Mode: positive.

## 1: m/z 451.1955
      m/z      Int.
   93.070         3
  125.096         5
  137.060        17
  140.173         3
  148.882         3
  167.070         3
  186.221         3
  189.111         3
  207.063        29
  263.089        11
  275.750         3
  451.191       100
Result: Low-mass fragments fit 125.096 C8H13O+, 93.070 C7H9+. No confident formula. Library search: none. RT 256 s.

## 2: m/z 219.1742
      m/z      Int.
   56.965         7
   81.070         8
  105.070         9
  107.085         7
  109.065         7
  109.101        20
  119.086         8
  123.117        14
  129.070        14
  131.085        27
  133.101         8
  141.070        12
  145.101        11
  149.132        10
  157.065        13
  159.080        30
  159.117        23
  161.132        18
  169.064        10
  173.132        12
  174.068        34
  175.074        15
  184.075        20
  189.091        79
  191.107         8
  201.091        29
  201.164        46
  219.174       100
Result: Composition C15H23O+; not identified further. RT 244 s.

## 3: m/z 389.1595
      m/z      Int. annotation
   55.018        27  C3H3O+
   60.076         4
   91.054         7   C7H7+
  131.049        24  C9H7O+
  137.060        48 C8H9O2+
  145.065         7 C10H9O+
  149.061        10 C9H9O2+
  151.076         9 C9H11O2+
  157.065        10 C11H9O+
  167.070        55 C9H11O3+
  175.076        30 C11H11O2+
  177.054        40 C10H9O3+
  179.071         7 C10H11O3+
  181.050       100 C9H9O4+
  182.052         7
  189.091        10 C12H13O2+
  201.092         7 C13H13O2+
  207.066         9
  209.081        53 C11H13O4+
  219.102        39 C13H15O3+
  277.087        10 C18H13O3+
  329.174        10
  371.184        63
Result: Ion C21H25O7+, likely [M+H]+ of C21H24O7; structure open. Likely class: Furanoid lignans. (p = 0.70). RT 238 s.
Structure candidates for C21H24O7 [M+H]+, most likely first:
- Medioresil, COc1cc(C2OCC3C(c4cc(OC)c(O)c(OC)c4)OCC23)ccc1O, p=0.12
- COc1cc(CC2COCC2C(=O)c2cc(OC)c(O)c(OC)c2)ccc1O (in silico), p=0.11
- other, p=0.77

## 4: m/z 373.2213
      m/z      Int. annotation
   55.018         5  C3H3O+
   55.055        41   C4H7+
   60.045        17
   67.055        12   C5H7+
   69.034         4  C4H5O+
   69.070        14   C5H9+
   79.054        15   C6H7+
   81.070         9   C6H9+
   83.049         3
   83.086       100  C6H11+
   84.089         3
   93.070        13   C7H9+
   97.101        51  C7H13+
  107.086        18  C8H11+
  111.080        39 C7H11O+
  125.096        50 C8H13O+
  129.091        22 C7H13O2+
  135.080         5 C9H11O+
  137.060         7 C8H9O2+
  139.075         8 C8H11O2+
  143.107         7 C8H15O2+
  157.086        13 C8H13O3+
  175.097        36 C8H15O4+
  189.112        28 C9H17O4+
  209.132         6 C16H17+
  213.112         4 C11H17O4+
  245.138        19 C12H21O5+
  373.221        17 C19H33O7+ (precursor)
Result: Ion formula probably C19H33O7+. (p = 0.88). RT 248 s.

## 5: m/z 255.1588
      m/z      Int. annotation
   55.055         9   C4H7+
   57.034        32  C3H5O+
   67.055        49   C5H7+
   69.070        16   C5H9+
   71.013         7 C3H3O2+
   71.049         7  C4H7O+
   79.054        45   C6H7+
   81.034         5  C5H5O+
   81.070        21   C6H9+
   83.049        12  C5H7O+
   83.085         5  C6H11+
   91.054        10   C7H7+
   93.070        59   C7H9+
   95.085         8  C7H11+
   97.065        18  C6H9O+
   97.101        18  C7H13+
  107.086        49  C8H11+
  109.101         8  C8H13+
  117.070         7   C9H9+
  119.085        10  C9H11+
  121.101        12  C9H13+
  133.101         7 C10H13+
  135.117       100 C10H15+
  136.120         6
  145.101        19 C11H13+
  163.112        13 C11H15O+ loss of C3H8O3
  181.122        17 C11H17O2+ loss of C3H6O2
  255.156        28
Result: Ion C14H23O4+, likely [M+H]+ of C14H22O4; structure open. (p = 0.72). RT 238 s.

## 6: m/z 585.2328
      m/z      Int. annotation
  111.044         6 C6H7O2+
  121.028         8 C7H5O2+
  125.060         5 C7H9O2+
  137.060         3
  151.039        30 C8H7O3+
  153.055        26 C8H9O3+
  167.071         4
  189.092         4
  240.079         4
  253.086        12 C16H13O3+
  253.121         6
  281.117         6 C18H17O3+
  283.096         4 C17H15O4+
  295.097         4
  297.111         4
  299.128         8 C18H19O4+
  309.111         7 C19H17O4+
  310.119         3
  313.107        13 C18H17O5+
  313.144         5 C19H21O4+
  327.122        56 C19H19O5+
  328.127         7
  331.152         6
  341.139         7 C20H21O5+
  357.134         4
  359.149       100 C20H23O6+
  360.152        11
  371.148         6 C21H23O6+
Result: Ion C31H37O11+, likely [M+H]+ of C31H36O11; structure open. (p = 0.87). RT 240 s.
Structure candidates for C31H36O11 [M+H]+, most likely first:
- COc1cc(C(=O)C(CO)Oc2c(OC)cc(C3Oc4c(OC)cc(CCCO)cc4C3CO)cc2OC)ccc1O (in silico), p=0.17
- COC1=CC2(C=C(OC)C1=O)C(CO)C(c1ccc(O)c(OC)c1)OC2C(CO)Oc1ccc(C=CCO)cc1OC, p=0.03
- other, p=0.80

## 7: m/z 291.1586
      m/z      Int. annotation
   67.055        13   C5H7+
   69.070        14   C5H9+
   81.070        18   C6H9+
   93.070        18   C7H9+
   95.085        14  C7H11+
   97.065        16  C6H9O+
  105.070        17   C8H9+
  107.086        17  C8H11+
  119.086        16  C9H11+
  121.101        12  C9H13+
  131.085        21 C10H11+
  135.080        16 C9H11O+
  139.075        14 C8H11O2+
  145.101        15 C11H13+
  147.117        14 C11H15+
  149.096        24 C10H13O+
  157.101        12 C12H13+
  159.117        16 C12H15+
  175.112        23 C12H15O+
  185.133        16 C14H17+
  199.148        15 C15H19+ loss of C2H4O4
  209.133        14 C16H17+ loss of CH6O4
  217.159        17 C15H21O+ loss of C2H2O3
  227.143        67 C16H19O+ loss of CH2O2 + H2O
  245.154        73 C16H21O2+ loss of CH2O2
  273.148        17 C17H21O3+ loss of H2O
  273.184        33
  291.158       100 C17H23O4+ (precursor)
Result: Ion C17H23O4+, likely [M+H]+ of C17H22O4; structure open. (p = 0.90). RT 230 s.

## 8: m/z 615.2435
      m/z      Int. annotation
   55.019        15  C3H3O+
  137.060        14 C8H9O2+
  153.055        34 C8H9O3+
  163.075         5 C10H11O2+
  167.071        18 C9H11O3+
  175.077         4
  177.054        28 C10H9O3+
  181.049        76 C9H9O4+
  189.091         5 C12H13O2+
  191.071        12 C11H11O3+
  209.081        43 C11H13O4+
  217.086         5 C13H13O3+
  225.076         4
  253.087        15 C16H13O3+
  253.122         4 C17H17O2+
  281.118         6 C18H17O3+
  283.095         5
  299.128        14 C18H19O4+
  309.112         5 C19H17O4+
  313.109         8
  313.141         4
  327.122        63 C19H19O5+
  331.152         4
  341.139         6 C20H21O5+
  359.149       100 C20H23O6+
  360.154         6
  371.149         5 C21H23O6+
  389.160        42 C21H25O7+
Result: Ion C32H39O12+, likely [M+H]+ of C32H38O12; structure open. (p = 0.88). RT 239 s.
Structure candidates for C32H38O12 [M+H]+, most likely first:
- COc1cc(C(=O)C(CO)Oc2c(OC)cc(C3Oc4c(OC)cc(CCCO)cc4C3CO)cc2OC)cc(OC)c1O (in silico), p=0.21
- other, p=0.79

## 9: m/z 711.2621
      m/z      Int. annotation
   59.924         4
   95.931         5
  123.023         5
  146.903         5
  175.036       100 C8H8NaO3+
  295.851         5
  342.739         5
  361.121         8
  362.785         7
  485.180         6
  513.176        10 C27H29O10+
  514.182        21
  564.490         6
  649.496         6
  711.264        39 C35H44NaO14+ (precursor)
Result: Ion formula probably C35H44NaO14+. (p = 0.61). RT 232 s.

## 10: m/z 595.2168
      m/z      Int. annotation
  107.049        11  C7H7O+
  131.049         5  C9H7O+
  137.059         6 C8H9O2+
  147.044         4
  148.052         8
  161.060         6 C10H9O2+
  165.055        11 C9H9O3+
  167.070        42 C9H11O3+
  173.060         5 C11H9O2+
  175.075         3
  180.078         4
  181.049       100 C9H9O4+
  182.053         6
  205.086         8 C12H13O3+
  208.073         4
  220.073         5
  221.081         3
  233.081         4
  235.097        11 C13H15O4+
  355.117         8 C20H19O6+
  385.128        30 C21H21O7+
  386.131         4
  387.143         4 C21H23O7+
  398.136         9
  415.139        10 C22H23O8+
  416.146        63 C22H24O8+•
  417.152        14
  430.124         4
Result: Ion formula probably C32H35O11+. Another ion of the same compound would help confirm this. (p = 0.68). RT 251 s.

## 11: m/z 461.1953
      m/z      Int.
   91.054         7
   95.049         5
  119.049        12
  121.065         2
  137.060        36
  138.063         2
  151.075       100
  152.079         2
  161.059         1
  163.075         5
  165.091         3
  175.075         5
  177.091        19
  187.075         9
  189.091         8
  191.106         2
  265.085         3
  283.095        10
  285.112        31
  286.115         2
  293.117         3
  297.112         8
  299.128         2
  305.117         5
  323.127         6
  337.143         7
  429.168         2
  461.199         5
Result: Tentative formulas, best first: C28H29O6+ (score 0.86, explains 93%); C20H33N2O8S+ (score 0.10, explains 100%). Assuming C28H29O6+: peaks explained: 337.143 C21H21O4+, 323.127 C20H19O4+, 305.117 C20H17O3+, 297.112 C18H17O4+, 285.112 C17H17O4+, 189.091 C12H13O2+, 187.075 C12H11O2+, 177.091 C11H13O2+, 175.075 C11H11O2+, 163.075 C10H11O2+, 151.075 C9H11O2+, 137.060 C8H9O2+, 119.049 C8H7O+, 95.049 C6H7O+, 91.054 C7H7+. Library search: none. RT 244 s.

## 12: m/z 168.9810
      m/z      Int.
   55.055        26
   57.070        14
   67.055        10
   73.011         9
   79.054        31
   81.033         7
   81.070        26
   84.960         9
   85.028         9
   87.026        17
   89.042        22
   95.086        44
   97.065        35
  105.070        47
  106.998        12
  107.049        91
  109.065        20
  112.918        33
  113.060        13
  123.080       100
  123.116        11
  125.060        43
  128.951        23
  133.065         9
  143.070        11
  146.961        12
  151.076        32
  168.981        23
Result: Precursor loses C4H8 to 112.918. No confident formula. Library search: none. RT 240 s.

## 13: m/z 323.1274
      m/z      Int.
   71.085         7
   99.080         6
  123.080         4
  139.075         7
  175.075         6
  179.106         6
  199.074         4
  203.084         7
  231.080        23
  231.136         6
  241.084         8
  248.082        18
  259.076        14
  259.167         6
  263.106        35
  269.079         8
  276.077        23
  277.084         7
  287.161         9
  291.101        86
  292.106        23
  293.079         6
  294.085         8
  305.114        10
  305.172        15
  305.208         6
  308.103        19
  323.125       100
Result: Precursor loses CH4O to 291.101, C2H4O2 to 263.106. Tentative formulas, best first: C20H19O4+ (score 0.93, explains 50%). Top candidate: [M+H]+ of C20H18O4. Assuming C20H19O4+: main product ions: 291.101 C19H15O3+, 263.106 C18H15O2+, 259.076 C18H11O2+, 231.080 C17H11O+, 199.074 C13H11O2+, 175.075 C11H11O2+, 139.075 C8H11O2+, 123.080 C8H11O+, 99.080 C6H11O+, 71.085 C5H11+. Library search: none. RT 235 s.

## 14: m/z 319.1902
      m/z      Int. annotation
   81.070         8   C6H9+
   93.070         7   C7H9+
   95.086         6  C7H11+
  105.070         6   C8H9+
  107.085        20  C8H11+
  121.101        14  C9H13+
  133.065         6  C9H9O+
  133.101         8 C10H13+
  135.117         8 C10H15+
  137.096         6 C9H13O+
  145.101         6 C11H13+
  147.080         6 C10H11O+
  157.102         7 C12H13+
  159.117         8 C12H15+
  161.096         7 C11H13O+
  163.112         8 C11H15O+
  213.127         7 C15H17O+
  213.163         6 C16H21+
  254.197         7
  255.091        27
  255.174        20 C18H23O+ loss of CH2O2 + H2O
  272.209        20
  273.150         6
  273.184        34 C18H25O2+ loss of CH2O2
  279.158        25
  301.143         8
  301.179        22 C19H25O3+ loss of H2O
  319.190       100 C19H27O4+ (precursor)
Result: Ion C19H27O4+, likely [M+H]+ of C19H26O4; structure open. (p = 0.72). RT 249 s.
Structure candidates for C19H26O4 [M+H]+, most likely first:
- CC1CCC2C(C)CC3C4C(C)(C)OC(=O)C4(C)C(=O)C23C1=O, p=0.06
- elisabanolide, CC1CCC2C(C)C3CC2(C1=O)C(=O)C1(C)C(=O)OC(C)(C)C31, p=0.04
- other, p=0.90

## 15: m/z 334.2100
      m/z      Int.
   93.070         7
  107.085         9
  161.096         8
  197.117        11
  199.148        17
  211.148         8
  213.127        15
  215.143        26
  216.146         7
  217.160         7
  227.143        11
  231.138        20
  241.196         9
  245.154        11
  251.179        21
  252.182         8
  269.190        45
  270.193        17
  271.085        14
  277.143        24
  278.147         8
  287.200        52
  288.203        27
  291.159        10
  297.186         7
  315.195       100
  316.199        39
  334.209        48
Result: Low-mass fragments fit 107.085 C8H11+, 93.070 C7H9+. No confident formula. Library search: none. RT 232 s.

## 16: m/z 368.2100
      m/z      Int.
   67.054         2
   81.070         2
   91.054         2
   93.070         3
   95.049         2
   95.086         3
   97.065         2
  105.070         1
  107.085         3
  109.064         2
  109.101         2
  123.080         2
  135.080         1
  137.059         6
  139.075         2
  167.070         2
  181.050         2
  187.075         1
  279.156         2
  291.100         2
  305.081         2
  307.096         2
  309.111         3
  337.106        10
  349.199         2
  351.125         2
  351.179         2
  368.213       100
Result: Low-mass fragments fit 135.080 C9H11O+, 123.080 C8H11O+, 109.101 C8H13+, 107.085 C8H11+, 105.070 C8H9+, 97.065 C6H9O+, 95.086 C7H11+, 95.049 C6H7O+, 93.070 C7H9+, 91.054 C7H7+, 81.070 C6H9+, 67.054 C5H7+. No confident formula. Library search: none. RT 242 s.

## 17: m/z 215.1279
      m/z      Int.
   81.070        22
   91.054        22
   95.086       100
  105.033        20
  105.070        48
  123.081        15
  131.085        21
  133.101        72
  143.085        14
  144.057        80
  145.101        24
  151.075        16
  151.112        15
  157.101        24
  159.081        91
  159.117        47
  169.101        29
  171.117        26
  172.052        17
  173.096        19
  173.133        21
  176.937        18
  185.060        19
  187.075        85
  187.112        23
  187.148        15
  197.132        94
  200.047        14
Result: Ion formula probably C11H19O4+. RT 233 s.

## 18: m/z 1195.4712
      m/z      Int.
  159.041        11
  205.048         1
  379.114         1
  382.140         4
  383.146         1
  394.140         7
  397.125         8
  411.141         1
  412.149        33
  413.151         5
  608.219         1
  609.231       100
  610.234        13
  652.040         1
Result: Composition C62H76NaO22+; not identified further. Some main peaks are unassigned, so the spectrum may be mixed. RT 228 s.

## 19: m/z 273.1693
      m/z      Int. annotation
   57.034        22  C3H5O+
   67.055        14   C5H7+
   69.070        45   C5H9+
   79.054        14   C6H7+
   81.070        28   C6H9+
   93.070        34   C7H9+
   95.086        31  C7H11+
   97.065        29  C6H9O+
  107.085        26  C8H11+
  111.080        13 C7H11O+
  119.085        16  C9H11+
  121.101        10  C9H13+
  131.086        16 C10H11+
  135.117       100 C10H15+
  145.101        24 C11H13+
  153.127        57 C10H17O+
  157.102        12 C12H13+
  159.117        10 C12H15+
  161.096        13 C11H13O+
  163.111        11 C11H15O+
  171.117        12 C13H15+
  213.164        10
  217.144        70 C11H21O4+ loss of C3H4O
  227.144        23
  227.179        13
  245.190        13
  255.177        14
  273.168        28 C14H25O5+ (precursor)
Result: Ion C14H25O5+, likely [M+H]+ of C14H24O5; structure open. (p = 0.84). RT 235 s.

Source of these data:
Source given for the study: C57BL/6N
Acquired on: Q Exactive
Method: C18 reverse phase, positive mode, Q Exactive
Time: surgery
Material: rodent bedding
Extract: methanol-water (1:1)
Latitude and longitude as deposited: 42.06 N, 87.67 W
Dataset: ONR Primary - Stool
MassIVE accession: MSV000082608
